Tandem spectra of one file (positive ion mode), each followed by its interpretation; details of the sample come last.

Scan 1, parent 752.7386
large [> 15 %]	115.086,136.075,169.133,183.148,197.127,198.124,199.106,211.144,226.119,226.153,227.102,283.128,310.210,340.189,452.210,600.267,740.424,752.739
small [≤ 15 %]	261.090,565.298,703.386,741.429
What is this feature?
By mass alone: 136.075 C8H10NO+, 115.086 C5H11N2O+. Often a marker: 136.075 (tyrosine immonium); isomers are possible. No confident formula. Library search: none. Eluted at 3.6 min.

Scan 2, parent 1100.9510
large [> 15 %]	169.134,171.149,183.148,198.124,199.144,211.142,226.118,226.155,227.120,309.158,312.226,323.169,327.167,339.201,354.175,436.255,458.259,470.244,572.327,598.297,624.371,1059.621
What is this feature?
By mass alone: 171.149 C9H19N2O+. No confident formula. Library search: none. Eluted at 4.9 min.

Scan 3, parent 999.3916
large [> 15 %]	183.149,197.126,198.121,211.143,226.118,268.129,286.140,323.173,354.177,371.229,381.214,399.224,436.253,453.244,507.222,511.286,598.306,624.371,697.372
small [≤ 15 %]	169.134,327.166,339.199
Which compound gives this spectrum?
No confident formula. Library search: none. Eluted at 5.2 min.

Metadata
Sample origin: Homo sapiens
Mass spectrometer: maXis
Sample metadata: clinical group: healthy; extract: methanol-water (4:1); material: breast milk; method: positive ESI, C18 RP-UPLC, maXis Impact, 10 uL injection
Accession: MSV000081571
